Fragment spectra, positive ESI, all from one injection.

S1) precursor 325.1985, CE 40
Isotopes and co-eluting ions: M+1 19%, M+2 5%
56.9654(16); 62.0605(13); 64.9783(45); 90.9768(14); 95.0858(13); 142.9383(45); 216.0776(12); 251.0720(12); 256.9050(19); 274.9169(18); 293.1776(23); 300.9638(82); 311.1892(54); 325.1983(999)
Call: Best ion formula, uncertain: C16H30NaO5+. Another ion of the same compound would help confirm this. Observed at 8.1 min.

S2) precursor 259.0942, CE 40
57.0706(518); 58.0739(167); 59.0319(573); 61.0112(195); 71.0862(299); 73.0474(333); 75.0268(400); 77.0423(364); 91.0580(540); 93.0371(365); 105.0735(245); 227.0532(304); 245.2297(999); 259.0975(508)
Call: By mass alone: 71.0862 C5H11+, 57.0706 C4H9+. The spectrum may be mixed. Observed at 8.1 min.

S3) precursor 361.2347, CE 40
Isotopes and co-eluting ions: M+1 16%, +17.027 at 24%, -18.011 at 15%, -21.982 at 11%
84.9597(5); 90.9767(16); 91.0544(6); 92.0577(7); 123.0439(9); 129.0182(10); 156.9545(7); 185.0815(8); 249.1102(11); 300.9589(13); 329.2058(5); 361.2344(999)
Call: Best ion formula, uncertain: C20H34NaO4+. A better scan would help confirm this. Observed at 8.1 min.

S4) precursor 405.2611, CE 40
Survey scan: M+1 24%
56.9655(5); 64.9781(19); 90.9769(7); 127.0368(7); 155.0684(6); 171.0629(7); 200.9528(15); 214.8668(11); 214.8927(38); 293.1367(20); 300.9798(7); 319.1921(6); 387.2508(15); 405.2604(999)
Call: Best ion formula, uncertain: C22H38NaO5+. Observed at 8.1 min.

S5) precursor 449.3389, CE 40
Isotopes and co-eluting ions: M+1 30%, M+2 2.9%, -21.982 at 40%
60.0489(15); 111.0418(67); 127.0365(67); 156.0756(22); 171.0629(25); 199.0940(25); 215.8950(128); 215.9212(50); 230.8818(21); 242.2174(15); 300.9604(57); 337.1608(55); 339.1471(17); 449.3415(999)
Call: The ion is C29H46NaO2+. Another ion of the same compound would help confirm this. Observed at 8.1 min.

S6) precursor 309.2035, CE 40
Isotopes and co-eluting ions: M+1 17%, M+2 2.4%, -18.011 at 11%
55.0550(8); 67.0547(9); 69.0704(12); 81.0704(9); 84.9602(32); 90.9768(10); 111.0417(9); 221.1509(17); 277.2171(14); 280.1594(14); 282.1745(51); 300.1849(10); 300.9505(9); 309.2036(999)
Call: Likely formula C16H30O4 ([M+Na]+, ion C16H30NaO4+). Observed at 8.1 min.

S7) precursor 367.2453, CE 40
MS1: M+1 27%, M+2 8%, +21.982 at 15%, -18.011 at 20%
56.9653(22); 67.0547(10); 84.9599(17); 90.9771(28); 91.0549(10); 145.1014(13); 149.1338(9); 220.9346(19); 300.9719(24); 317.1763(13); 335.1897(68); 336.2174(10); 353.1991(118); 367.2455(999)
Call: By mass alone: 145.1014 C11H13+, 91.0549 C7H7+, 67.0547 C5H7+. Observed at 8.1 min.

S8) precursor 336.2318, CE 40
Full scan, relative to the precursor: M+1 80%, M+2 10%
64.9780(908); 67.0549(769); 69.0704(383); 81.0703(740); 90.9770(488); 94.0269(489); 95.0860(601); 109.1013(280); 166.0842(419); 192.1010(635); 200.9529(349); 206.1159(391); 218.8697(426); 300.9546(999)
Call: By mass alone: 109.1013 C8H13+, 95.0860 C7H11+, 81.0703 C6H9+, 69.0704 C5H9+, 67.0549 C5H7+. Observed at 8.1 min.

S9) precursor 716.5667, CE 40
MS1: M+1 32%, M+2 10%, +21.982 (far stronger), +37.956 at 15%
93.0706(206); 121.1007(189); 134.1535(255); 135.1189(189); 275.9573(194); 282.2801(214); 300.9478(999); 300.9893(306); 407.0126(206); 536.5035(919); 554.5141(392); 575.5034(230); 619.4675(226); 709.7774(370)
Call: Best ion formula, uncertain: C40H78NO9+. Observed at 8.1 min.

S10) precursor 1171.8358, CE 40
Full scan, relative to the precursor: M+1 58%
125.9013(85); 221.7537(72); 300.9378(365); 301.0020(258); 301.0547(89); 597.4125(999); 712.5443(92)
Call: Best ion formula, uncertain: C70H116NaO12+. Another ion of the same compound would help confirm this. Some main peaks are unassigned, so the spectrum may be mixed. Observed at 8.1 min.

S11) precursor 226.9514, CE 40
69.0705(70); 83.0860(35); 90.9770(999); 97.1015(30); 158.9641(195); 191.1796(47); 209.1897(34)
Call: Probably not a sample metabolite as such: salt cluster ion, C3H3O6Na4+. Confidence 0.97. The spectrum may be mixed. Observed at 8.1 min.

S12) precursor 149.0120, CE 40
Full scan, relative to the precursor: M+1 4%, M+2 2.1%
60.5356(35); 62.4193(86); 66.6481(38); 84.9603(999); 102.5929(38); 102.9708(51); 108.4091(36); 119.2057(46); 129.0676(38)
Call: Probably not a sample metabolite as such: calcium adduct ion, CaC3H9O4+. A better scan would help confirm this. Confidence 0.94. Observed at 8.1 min.

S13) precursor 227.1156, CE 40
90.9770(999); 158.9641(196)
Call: The ion is C12H16N2NaO+. Another ion of the same compound would help confirm this. Some main peaks are unassigned, so the spectrum may be mixed. The spectrum may be mixed. Observed at 8.1 min.

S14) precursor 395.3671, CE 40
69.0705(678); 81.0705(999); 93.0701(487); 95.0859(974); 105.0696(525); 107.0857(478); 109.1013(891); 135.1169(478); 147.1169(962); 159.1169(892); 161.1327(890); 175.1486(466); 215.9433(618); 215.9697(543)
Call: Likely formula C29H50O2 ([M+H-2H2O]+, ion C29H47+). Confidence 0.82. The spectrum may be mixed. Observed at 8.1 min.
Peak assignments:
69.0705: C5H9+
81.0705: C6H9+
93.0701: C7H9+
95.0859: C7H11+
105.0696: C8H9+
107.0857: C8H11+
109.1013: C8H13+
135.1169: C10H15+
147.1169: C11H15+
159.1169: C12H15+
161.1327: C12H17+
175.1486: C13H19+

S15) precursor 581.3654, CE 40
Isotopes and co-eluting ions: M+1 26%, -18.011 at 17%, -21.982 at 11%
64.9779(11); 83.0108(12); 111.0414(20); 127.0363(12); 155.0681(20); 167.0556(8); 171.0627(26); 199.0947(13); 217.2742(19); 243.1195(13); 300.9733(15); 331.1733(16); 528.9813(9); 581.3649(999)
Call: [M+Na]+ of C30H54O9; best candidate, uncertain: Anapoe-X-114, CC(C)(C)CC(C)(C)c1ccc(OCCOCCOCCOCCOCCOCCOCCOCCO)cc1. Likely class: Benzene and substituted derivatives. Confidence 0.60. Observed at 8.1 min.
Peak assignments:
83.0108: C2H4NaO2+
111.0414: C4H8NaO2+
127.0363: C4H8NaO3+
155.0681: C6H12NaO3+
167.0556: C5H11O6+
171.0627: C6H12NaO4+
199.0947: C8H16NaO4+
331.1733: C14H28NaO7+
581.3649: C30H54NaO9+ (precursor)
Structure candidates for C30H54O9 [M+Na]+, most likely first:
0.60 Anapoe-X-114, CC(C)(C)CC(C)(C)c1ccc(OCCOCCOCCOCCOCCOCCOCCOCCO)cc1
0.05 CCCCCCCCc1ccc(OCCOCCOCCOCCOCCOCCOCCOCCO)cc1
0.35 something else

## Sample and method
Organism or sample type: Triticum aestivum
Mass spectrometer: Thermo Q Exactive HF-X Orbitrap
Sample: strain: Zhengmai 7698; material: grain; method: positive polarity, C18; extract: 80% methanol; sample source: wheat grains; chromatography: Reversed phase; Thermo Hypersil GOLD C18 (100 x 2.1mm, 1.9um)
Data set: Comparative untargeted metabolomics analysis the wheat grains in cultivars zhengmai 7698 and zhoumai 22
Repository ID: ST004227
